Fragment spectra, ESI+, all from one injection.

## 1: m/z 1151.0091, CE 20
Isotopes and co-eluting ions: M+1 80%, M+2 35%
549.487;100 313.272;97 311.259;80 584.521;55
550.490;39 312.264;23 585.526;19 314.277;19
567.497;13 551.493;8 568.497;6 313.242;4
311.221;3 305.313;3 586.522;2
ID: The ion is C70H136NO10+. This ion alone may not settle the call. Some main peaks are unassigned, so the spectrum may be mixed. Elutes at 302 s.

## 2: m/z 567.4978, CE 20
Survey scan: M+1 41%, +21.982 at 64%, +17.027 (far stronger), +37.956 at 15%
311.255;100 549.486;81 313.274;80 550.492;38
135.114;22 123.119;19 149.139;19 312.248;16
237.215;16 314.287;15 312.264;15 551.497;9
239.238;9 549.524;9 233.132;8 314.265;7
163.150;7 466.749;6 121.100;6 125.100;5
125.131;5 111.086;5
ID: The ion is C35H67O5+. This ion alone may not settle the call. Elutes at 302 s.

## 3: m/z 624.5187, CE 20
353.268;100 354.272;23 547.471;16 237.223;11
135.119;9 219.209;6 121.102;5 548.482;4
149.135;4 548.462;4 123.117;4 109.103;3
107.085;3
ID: Best ion formula, uncertain: C37H70NO6+. Elutes at 302 s.
Peaks:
  237.223 C16H29O+
  353.268 C21H37O4+
  547.471 C35H63O4+

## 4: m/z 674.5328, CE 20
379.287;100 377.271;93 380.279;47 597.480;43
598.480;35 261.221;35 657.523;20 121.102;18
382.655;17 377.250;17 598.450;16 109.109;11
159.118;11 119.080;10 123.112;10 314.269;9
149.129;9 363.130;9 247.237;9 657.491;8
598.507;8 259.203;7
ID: Not annotated. Elutes at 302 s.

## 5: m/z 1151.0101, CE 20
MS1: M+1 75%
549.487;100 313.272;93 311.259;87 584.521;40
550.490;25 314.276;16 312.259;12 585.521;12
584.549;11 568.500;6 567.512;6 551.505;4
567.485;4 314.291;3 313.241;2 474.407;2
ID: The ion is C70H136NO10+. This ion alone may not settle the call. Some main peaks are unassigned, so the spectrum may be mixed. Elutes at 304 s.

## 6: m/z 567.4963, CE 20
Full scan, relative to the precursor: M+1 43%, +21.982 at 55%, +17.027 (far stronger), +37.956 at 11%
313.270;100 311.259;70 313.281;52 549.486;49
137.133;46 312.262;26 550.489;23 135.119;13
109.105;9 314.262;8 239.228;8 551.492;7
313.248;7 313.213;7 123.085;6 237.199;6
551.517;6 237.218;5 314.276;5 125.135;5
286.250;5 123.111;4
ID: The ion is C35H67O5+. This ion alone may not settle the call. Some main peaks are unassigned, so the spectrum may be mixed. Elutes at 304 s.

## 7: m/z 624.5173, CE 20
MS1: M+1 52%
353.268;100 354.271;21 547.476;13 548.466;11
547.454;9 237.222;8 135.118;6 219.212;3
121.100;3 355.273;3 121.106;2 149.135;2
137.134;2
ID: Best ion formula, uncertain: C37H70NO6+. Elutes at 304 s.
Peaks:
  237.222 C16H29O+
  353.268 C21H37O4+
  548.466 C34H62NO4+

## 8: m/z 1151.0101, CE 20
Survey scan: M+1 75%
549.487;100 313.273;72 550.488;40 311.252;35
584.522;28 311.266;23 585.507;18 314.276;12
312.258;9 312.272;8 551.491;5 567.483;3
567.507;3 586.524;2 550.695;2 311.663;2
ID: The ion is C70H136NO10+. This ion alone may not settle the call. Some main peaks are unassigned, so the spectrum may be mixed. Elutes at 304 s.

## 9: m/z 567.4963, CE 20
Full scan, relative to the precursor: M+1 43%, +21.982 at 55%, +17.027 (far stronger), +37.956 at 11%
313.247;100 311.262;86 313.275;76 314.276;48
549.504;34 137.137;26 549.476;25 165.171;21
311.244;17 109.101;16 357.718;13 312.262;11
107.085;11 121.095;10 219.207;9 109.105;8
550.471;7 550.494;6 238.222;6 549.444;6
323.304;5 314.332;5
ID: The ion is C35H67O5+. Some main peaks are unassigned, so the spectrum may be mixed. Elutes at 305 s.

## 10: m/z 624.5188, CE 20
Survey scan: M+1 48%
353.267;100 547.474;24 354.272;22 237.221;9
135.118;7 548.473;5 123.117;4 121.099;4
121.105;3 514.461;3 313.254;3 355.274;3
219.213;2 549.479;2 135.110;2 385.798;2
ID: Best ion formula, uncertain: C37H70NO6+. Elutes at 305 s.
Peaks:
  237.221 C16H29O+
  353.267 C21H37O4+
  547.474 C35H63O4+

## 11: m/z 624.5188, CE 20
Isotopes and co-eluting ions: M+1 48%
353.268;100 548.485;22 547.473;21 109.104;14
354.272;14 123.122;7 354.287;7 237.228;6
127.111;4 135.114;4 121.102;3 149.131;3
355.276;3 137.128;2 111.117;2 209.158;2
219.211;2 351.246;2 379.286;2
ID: Best ion formula, uncertain: C37H70NO6+. Elutes at 306 s.
Peaks:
  353.268 C21H37O4+
  547.473 C35H63O4+

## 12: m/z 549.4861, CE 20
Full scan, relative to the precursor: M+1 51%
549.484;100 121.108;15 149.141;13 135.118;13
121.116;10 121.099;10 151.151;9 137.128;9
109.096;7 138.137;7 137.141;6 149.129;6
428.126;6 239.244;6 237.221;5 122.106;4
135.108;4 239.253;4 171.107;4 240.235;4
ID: Best ion formula, uncertain: C35H65O4+. Elutes at 306 s.

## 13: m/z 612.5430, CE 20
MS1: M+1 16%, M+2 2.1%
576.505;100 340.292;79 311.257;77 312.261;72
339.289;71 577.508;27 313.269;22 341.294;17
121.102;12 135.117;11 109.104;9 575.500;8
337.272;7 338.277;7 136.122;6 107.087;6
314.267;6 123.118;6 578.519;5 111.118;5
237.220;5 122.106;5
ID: Best ion formula, uncertain: C37H72NO5+. The selected precursor is its M+2 isotope peak. Elutes at 308 s.

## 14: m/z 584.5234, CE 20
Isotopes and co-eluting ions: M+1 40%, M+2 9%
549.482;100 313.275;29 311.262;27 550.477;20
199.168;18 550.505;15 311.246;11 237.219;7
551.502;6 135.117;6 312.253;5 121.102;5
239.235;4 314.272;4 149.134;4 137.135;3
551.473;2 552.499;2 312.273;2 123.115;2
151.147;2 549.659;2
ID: The ion is C35H70NO5+. A better scan would help confirm this. Elutes at 308 s.

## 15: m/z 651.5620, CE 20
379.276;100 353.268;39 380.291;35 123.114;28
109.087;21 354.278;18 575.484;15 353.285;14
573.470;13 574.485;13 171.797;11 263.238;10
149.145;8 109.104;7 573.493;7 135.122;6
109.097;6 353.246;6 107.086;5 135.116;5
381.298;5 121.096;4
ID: Low-mass fragments fit 107.086 C8H11+. Elutes at 308 s.

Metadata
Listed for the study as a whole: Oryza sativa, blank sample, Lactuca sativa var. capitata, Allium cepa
Acquired on: Waters Xevo G2 Q-Tof
Run details: organism: Persea americana; tissue: fruit storage parenchyma(fruit flesh)
Study: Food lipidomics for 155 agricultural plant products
